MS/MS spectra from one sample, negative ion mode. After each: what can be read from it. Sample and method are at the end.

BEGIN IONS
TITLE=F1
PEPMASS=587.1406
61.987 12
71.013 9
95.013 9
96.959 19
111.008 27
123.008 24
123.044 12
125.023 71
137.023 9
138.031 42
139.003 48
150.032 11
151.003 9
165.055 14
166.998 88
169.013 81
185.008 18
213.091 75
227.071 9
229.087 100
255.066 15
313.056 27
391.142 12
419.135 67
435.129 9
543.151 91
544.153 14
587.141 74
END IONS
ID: Precursor loses CO2 to 543.151. Low-mass fragments fit 138.031 C5H4N3O2-. Energy setting: 27.5.

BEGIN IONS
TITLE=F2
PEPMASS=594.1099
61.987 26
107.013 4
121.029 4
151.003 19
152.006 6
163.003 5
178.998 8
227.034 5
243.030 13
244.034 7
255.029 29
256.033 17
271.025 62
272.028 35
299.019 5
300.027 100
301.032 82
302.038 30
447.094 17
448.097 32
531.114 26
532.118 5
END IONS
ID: Ion formula probably C25H24NO16-. Energy setting: 27.5.
Peaks:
227.034: C13H7O4-
243.030: C13H7O5-
300.027: C15H8O7-•
447.094: C21H19O11-

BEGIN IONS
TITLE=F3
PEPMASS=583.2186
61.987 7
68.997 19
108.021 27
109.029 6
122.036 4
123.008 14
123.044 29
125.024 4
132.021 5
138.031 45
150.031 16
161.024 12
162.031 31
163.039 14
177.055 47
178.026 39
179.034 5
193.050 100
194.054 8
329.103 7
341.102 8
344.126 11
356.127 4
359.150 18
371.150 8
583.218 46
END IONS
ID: Low-mass fragments fit 150.031 C6H4N3O2-, 138.031 C5H4N3O2-, 108.021 C4H2N3O-. Energy setting: 27.5.

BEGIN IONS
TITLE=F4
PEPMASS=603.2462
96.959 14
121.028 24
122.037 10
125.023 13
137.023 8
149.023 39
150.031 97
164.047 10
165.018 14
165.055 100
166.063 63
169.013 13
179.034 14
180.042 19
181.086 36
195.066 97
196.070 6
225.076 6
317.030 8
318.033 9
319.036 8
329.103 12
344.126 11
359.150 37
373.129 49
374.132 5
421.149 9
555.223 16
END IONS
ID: Low-mass fragments fit 150.031 C6H4N3O2-. Formula candidates: C32H35N4O8- 0.08. Energy setting: 27.5.

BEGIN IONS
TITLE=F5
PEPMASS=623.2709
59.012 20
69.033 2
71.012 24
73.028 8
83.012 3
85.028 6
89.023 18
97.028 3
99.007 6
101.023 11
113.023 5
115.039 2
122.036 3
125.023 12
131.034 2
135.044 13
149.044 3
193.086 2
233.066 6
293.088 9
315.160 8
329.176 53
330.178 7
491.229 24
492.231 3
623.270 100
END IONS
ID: Precursor loses C5H8O4 to 491.229. Low-mass fragments fit 122.036 C5H4N3O-. Energy setting: 27.5.

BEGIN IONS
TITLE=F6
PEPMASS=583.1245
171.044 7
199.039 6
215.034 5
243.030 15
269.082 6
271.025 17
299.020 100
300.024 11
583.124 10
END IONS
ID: Likely formula C32H24O11 ([M-H]-, ion C32H23O11-). Energy setting: 27.5.
Peaks:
199.039: C12H7O3-
215.034: C12H7O4-
243.030: C13H7O5-
269.082: C16H13O4-
583.124: C32H23O11- (precursor)

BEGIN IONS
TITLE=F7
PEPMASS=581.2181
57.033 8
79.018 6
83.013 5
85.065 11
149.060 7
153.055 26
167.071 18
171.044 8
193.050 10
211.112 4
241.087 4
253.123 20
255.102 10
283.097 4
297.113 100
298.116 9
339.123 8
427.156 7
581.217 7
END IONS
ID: Not annotated. Energy setting: 27.5.

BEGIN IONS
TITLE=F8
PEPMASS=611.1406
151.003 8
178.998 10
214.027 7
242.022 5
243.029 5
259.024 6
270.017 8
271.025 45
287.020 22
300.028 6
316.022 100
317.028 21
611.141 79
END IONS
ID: Likely formula C30H28O14 ([M-H]-, ion C30H27O14-). Energy setting: 27.5.
Peaks:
243.029: C13H7O5-
259.024: C13H7O6-
316.022: C15H8O8-•
611.141: C30H27O14- (precursor)

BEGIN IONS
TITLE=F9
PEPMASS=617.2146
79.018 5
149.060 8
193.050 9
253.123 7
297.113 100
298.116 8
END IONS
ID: Not annotated. Energy setting: 27.5.

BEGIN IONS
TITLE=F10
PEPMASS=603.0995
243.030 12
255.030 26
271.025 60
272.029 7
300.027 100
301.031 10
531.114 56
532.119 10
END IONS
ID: Ion formula probably C27H23O16-. Energy setting: 27.5.
Peaks:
243.030: C13H7O5-
300.027: C15H8O7-•
531.114: C25H23O13-

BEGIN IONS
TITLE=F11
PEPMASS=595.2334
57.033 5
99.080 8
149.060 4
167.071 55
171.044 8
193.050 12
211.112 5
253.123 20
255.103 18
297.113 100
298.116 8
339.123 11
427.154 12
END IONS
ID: Ion formula probably C36H35O8-. Energy setting: 27.5.
Peaks:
149.060: C9H9O2-
167.071: C9H11O3-
193.050: C10H9O4-
253.123: C17H17O2-
255.103: C16H15O3-
297.113: C18H17O4-
339.123: C20H19O5-
427.154: C27H23O5-

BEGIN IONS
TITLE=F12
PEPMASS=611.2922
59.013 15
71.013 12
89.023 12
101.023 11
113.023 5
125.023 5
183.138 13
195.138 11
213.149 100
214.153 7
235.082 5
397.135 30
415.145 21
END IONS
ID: Ion formula probably C27H47O15-. Energy setting: 27.5.
Peaks:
183.138: C11H19O2-
213.149: C12H21O3-
235.082: C9H15O7-
397.135: C15H25O12-
415.145: C15H27O13-

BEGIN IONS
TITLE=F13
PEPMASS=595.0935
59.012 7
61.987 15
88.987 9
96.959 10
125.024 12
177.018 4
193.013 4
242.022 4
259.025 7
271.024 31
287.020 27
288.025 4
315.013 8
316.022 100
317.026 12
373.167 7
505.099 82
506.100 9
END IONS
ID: Ion formula probably C25H23O17-. Class: Flavonoids. Energy setting: 27.5.
Peaks:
125.024: C6H5O3-
193.013: C9H5O5-
259.025: C13H7O6-
316.022: C15H8O8-•
505.099: C23H21O13-

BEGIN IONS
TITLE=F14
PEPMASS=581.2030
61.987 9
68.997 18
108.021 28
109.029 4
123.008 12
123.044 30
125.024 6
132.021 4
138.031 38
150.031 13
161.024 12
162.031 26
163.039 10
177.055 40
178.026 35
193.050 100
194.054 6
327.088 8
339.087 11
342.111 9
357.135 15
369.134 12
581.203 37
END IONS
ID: Low-mass fragments fit 150.031 C6H4N3O2-, 138.031 C5H4N3O2-, 108.021 C4H2N3O-. Energy setting: 27.5.

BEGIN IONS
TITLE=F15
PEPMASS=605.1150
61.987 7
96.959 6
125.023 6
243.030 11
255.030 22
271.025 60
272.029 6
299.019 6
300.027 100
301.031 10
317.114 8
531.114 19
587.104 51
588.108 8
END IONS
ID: Likely formula C27H26O16 ([M-H]-, ion C27H25O16-). Class: Flavonoids. Energy setting: 27.5.
Peaks:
243.030: C13H7O5-
300.027: C15H8O7-•
531.114: C25H23O13-
587.104: C27H23O15-

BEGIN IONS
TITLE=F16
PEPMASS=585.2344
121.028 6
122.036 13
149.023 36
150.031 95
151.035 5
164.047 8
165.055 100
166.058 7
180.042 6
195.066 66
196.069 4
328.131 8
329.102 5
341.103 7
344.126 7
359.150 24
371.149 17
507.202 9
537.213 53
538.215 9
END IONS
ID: Low-mass fragments fit 150.031 C6H4N3O2-, 122.036 C5H4N3O-. Energy setting: 27.5.

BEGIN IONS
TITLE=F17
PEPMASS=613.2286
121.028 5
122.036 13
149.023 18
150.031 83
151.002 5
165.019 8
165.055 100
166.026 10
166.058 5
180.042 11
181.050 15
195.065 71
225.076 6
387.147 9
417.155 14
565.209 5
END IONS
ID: Low-mass fragments fit 166.026 C6H4N3O3-, 150.031 C6H4N3O2-, 122.036 C5H4N3O-. Formula candidates: C26H30FN10O7- 0.88. If right, neutral C26H31FN10O7, [M-H]-. Energy setting: 27.5.

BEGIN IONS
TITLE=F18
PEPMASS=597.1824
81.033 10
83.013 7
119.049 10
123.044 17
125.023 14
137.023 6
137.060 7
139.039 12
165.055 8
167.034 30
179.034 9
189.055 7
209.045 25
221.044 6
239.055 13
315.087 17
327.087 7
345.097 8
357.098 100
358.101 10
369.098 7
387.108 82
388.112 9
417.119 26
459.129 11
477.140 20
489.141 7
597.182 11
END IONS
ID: Tentatively Phloretin + C-Hex, C-Hex, O=C(CCc1ccc(O)cc1)c1c(O)c(C2OC(CO)C(O)C(O)C2O)c(O)c(C2OC(CO)C(O)C(O)C2O)c1O (C27H34O15, [M-H]-). Energy setting: 27.5.
Possible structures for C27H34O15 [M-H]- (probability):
Phloretin + C-Hex, C-Hex, O=C(CCc1ccc(O)cc1)c1c(O)c(C2OC(CO)C(O)C(O)C2O)c(O)c(C2OC(CO)C(O)C(O)C2O)c1O 53%
not listed 47%
Peaks:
165.055: C9H9O3-
179.034: C9H7O4-
189.055: C11H9O3-
209.045: C10H9O5-
315.087: C17H15O6-
357.098: C19H17O7-
369.098: C20H17O7-
387.108: C20H19O8-
417.119: C21H21O9-
459.129: C23H23O10-
477.140: C23H25O11-
489.141: C24H25O11-
597.182: C27H33O15- (precursor)

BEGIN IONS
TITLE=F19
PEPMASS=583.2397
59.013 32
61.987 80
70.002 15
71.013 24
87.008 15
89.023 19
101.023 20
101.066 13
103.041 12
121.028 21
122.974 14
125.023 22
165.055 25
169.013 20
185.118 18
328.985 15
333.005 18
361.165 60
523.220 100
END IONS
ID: Ion formula probably C28H39O13-. Energy setting: 27.5.

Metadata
Organism listed for the study: Morella rubra
MS platform: Q Exactive
Title: Reference metabolome of Morella rubra, several tissues, redundant spectra removed
